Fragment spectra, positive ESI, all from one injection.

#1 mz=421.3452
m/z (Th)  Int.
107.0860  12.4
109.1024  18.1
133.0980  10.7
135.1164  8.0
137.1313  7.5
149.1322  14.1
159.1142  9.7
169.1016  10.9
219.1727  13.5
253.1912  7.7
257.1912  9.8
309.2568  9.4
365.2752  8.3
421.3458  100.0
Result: Ion formula C30H45O+; adduct and structure open. May be an in-source fragment. RT 4.1 min.

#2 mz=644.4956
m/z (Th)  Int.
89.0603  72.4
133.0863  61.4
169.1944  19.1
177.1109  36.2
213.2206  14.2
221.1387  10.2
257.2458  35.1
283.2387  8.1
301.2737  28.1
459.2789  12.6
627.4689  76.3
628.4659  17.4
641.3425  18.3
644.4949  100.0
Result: [M+NH4]+ of C32H66O11; a weak lead is CCCCCCCCCCCCOCCOCCOCCOCCOCCOCCOCCOCCOCCOCCO or something close to it. Likely class: Organooxygen compounds. (p = 0.52). RT 4.5 min.
Assigned peaks: 644.4949 precursor; 627.4689 C32H67O11+; 459.2789 C20H43O11+; 301.2737 C18H37O3+; 221.1387 C10H21O5+; 213.2206 C14H29O+; 169.1944 C12H25+; 133.0863 C6H13O3+; 89.0603 C4H9O2+
Chance of each structure for C32H66O11 [M+NH4]+: CCCCCCCCCCCCOCCOCCOCCOCCOCCOCCOCCOCCOCCOCCO: 47%; other: 53%

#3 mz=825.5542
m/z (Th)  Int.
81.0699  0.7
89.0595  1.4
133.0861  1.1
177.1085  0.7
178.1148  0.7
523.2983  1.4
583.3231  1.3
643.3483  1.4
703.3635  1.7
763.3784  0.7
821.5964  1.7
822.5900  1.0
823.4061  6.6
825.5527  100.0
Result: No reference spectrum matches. No confident formula. Fragments with one fitting formula: 133.0861 C6H13O3+, 89.0595 C4H9O2+, 81.0699 C6H9+. Commonly read as 133.0861 (polyethylene glycol unit), 89.0595 (polyethylene glycol unit), though other structures fit. RT 4.5 min.

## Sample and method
Sample origin: Homo sapiens
Instrument: maXis
Extract: 90% ethanol
Material: feces (swab extract)
Project: AMG 500 09202016
MassIVE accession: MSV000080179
